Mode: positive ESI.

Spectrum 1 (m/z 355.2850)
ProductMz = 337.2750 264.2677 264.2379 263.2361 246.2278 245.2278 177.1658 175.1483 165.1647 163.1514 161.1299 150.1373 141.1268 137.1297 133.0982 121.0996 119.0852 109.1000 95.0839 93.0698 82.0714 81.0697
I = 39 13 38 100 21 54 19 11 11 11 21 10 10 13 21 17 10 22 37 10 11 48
Likely the lipid MG 18:2 (C21H38O4, [M+H]+). Eluted at 6.0 min.

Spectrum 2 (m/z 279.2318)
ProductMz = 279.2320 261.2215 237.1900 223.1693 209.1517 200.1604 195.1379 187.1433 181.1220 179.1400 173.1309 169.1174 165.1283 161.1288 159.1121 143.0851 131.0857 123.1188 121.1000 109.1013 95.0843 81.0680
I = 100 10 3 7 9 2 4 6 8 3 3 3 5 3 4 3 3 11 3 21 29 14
Composition C18H31O2+; not identified further. Eluted at 6.1 min.
Annotated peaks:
  279.2320: precursor
  261.2215: C18H29O+ loss of H2O
  223.1693: C14H23O2+ loss of C4H8
  209.1517: C13H21O2+ loss of C5H10
  195.1379: C12H19O2+ loss of C6H12
  181.1220: C11H17O2+ loss of C7H14
  143.0851: C11H11+
  131.0857: C10H11+
  121.1000: C9H13+
  109.1013: C8H13+
  95.0843: C7H11+

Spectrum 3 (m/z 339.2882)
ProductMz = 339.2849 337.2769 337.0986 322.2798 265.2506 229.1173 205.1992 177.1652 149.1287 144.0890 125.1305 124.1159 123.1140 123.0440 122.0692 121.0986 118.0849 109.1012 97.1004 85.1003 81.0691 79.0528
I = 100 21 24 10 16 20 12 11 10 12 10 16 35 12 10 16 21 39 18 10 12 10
Low-mass fragments fit 123.0440 C7H7O2+, 118.0849 C5H12NO2+, 109.1012 C8H13+, 97.1004 C7H13+, 85.1003 C6H13+, 81.0691 C6H9+. Eluted at 6.1 min.

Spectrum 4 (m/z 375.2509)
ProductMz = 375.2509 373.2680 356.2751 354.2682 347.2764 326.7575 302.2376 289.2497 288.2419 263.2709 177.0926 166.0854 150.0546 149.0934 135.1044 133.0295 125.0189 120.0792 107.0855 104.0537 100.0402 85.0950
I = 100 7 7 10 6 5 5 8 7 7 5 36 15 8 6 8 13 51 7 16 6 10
Precursor loses C3H2O3 to 289.2497. Low-mass fragments fit 107.0855 C8H11+. Eluted at 6.1 min.

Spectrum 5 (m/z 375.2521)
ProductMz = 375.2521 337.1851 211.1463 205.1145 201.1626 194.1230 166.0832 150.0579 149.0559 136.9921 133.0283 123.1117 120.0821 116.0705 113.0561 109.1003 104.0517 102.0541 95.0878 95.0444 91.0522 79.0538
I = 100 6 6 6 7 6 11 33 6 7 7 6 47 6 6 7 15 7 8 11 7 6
Low-mass fragments fit 116.0705 C5H10NO2+, 109.1003 C8H13+, 102.0541 C4H8NO2+, 79.0538 C6H7+. Eluted at 6.1 min.

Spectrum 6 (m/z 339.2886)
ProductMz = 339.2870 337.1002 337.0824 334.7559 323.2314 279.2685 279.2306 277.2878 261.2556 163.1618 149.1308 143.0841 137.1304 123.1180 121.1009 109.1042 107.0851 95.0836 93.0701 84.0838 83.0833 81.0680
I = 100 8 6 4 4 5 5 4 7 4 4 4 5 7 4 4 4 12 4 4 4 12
Composition C21H39O3+; not identified further. A better scan would help confirm this. Eluted at 6.1 min.

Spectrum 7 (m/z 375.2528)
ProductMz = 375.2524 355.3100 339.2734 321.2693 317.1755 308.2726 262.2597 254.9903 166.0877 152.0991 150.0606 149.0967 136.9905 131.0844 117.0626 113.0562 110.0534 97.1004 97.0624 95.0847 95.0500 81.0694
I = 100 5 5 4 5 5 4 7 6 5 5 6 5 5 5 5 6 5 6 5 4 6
Ion formula probably C23H35O4+. Eluted at 6.1 min.

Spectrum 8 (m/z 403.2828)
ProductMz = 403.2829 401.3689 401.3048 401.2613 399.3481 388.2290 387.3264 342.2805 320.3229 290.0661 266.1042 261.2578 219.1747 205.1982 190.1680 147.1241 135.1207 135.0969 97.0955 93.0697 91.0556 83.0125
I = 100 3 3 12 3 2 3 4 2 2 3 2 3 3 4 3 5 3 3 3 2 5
Low-mass fragments fit 147.1241 C5H15N4O+, 93.0697 C7H9+, 83.0125 C4H3O2+. Eluted at 6.1 min.

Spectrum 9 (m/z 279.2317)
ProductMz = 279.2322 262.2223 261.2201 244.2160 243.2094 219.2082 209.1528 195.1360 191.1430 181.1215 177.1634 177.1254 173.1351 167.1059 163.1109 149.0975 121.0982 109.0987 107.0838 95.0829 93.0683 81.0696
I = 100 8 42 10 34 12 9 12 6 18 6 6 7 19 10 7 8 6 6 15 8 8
A weak lead: FA 18:3, C18H30O2, [M+H]+. Eluted at 6.1 min.
Annotated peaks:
  279.2322: precursor
  261.2201: C18H29O+ loss of H2O
  244.2160: C18H28+•
  243.2094: C18H27+ loss of 2 H2O
  219.2082: C16H27+ loss of C2H4O2
  209.1528: C13H21O2+ loss of C5H10
  195.1360: C12H19O2+ loss of C6H12
  191.1430: C13H19O+ loss of C5H12O
  181.1215: C11H17O2+ loss of C7H14
  177.1634: C13H21+
  177.1254: C12H17O+
  167.1059: C10H15O2+
  163.1109: C11H15O+
  93.0683: C7H9+
  81.0696: C6H9+

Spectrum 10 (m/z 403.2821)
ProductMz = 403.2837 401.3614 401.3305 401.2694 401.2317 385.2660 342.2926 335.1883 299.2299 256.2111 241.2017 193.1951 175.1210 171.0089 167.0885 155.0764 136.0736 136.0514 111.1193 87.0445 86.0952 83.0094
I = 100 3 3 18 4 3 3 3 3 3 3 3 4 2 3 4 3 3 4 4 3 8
Low-mass fragments fit 87.0445 C4H7O2+, 86.0952 C5H12N+. Commonly read as 86.0952 (leucine or isoleucine immonium), though other structures fit. Eluted at 6.1 min.

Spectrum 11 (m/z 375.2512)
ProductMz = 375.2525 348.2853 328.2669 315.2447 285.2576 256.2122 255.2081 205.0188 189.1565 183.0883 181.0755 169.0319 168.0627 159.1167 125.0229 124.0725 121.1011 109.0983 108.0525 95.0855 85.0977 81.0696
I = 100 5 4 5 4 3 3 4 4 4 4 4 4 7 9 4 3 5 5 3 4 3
Low-mass fragments fit 159.1167 C12H15+, 121.1011 C9H13+, 95.0855 C7H11+, 81.0696 C6H9+. Eluted at 6.2 min.

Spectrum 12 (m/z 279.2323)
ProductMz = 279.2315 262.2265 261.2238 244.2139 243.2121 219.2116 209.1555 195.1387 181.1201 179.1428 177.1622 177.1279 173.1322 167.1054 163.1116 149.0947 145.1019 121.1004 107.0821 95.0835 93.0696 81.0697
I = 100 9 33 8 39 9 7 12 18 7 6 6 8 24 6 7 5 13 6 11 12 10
Composition C18H31O2+; not identified further. A better scan would help confirm this. Eluted at 6.2 min.

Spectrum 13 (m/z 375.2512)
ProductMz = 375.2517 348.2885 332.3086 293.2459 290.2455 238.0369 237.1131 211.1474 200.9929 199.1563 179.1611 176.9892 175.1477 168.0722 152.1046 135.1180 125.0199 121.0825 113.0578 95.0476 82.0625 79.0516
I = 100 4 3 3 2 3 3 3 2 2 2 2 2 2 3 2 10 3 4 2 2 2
No confident match or formula. Eluted at 6.2 min.

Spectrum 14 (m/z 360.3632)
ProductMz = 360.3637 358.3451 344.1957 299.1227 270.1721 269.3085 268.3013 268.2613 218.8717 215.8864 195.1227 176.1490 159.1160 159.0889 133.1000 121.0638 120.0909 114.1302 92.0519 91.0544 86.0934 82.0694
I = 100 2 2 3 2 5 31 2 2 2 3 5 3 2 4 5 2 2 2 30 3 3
Composition C25H46N+; not identified further. Eluted at 6.2 min.

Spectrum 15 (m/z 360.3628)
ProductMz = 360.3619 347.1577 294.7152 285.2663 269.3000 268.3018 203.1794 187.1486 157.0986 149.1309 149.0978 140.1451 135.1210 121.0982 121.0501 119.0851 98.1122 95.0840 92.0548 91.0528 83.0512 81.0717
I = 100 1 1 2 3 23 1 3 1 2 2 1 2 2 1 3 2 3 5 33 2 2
Tentatively Cetalkonium, CCCCCCCCCCCCCCCC[N+](C)(C)Cc1ccccc1 or a related isomer (C25H46N, [M]+). A better scan would help confirm this. Eluted at 6.2 min.
Annotated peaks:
  360.3619: precursor
  203.1794: C15H23+
  187.1486: C14H19+
  149.1309: C11H17+
  119.0851: C9H11+
  95.0840: C7H11+
  91.0528: C7H7+
Structure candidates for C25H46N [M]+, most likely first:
  Cetalkonium, CCCCCCCCCCCCCCCC[N+](C)(C)Cc1ccccc1 (0.58)
  benzyl-(2-ethyltetradecyl)-dimethylazanium, CCCCCCCCCCCCC(CC)C[N+](C)(C)Cc1ccccc1 (0.03)
  benzyl-dimethyl-(2-methylpentadecyl)azanium, CCCCCCCCCCCCCC(C)C[N+](C)(C)Cc1ccccc1 (0.03)
  benzyl(trihexyl)azanium, CCCCCC[N+](CCCCCC)(CCCCCC)Cc1ccccc1 (0.03)
  benzyl-ethyl-methyl-pentadecylazanium, CCCCCCCCCCCCCCC[N+](C)(CC)Cc1ccccc1 (0.03)
  not listed (0.30)

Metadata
Organism: Homo sapiens
Mass spectrometer: maXis
Study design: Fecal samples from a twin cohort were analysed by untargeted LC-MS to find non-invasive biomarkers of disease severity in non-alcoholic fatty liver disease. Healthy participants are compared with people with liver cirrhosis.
Extract: methanol-water (1:1)
Clinical group: healthy
Material: feces
Method: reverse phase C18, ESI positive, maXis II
Title: twin study
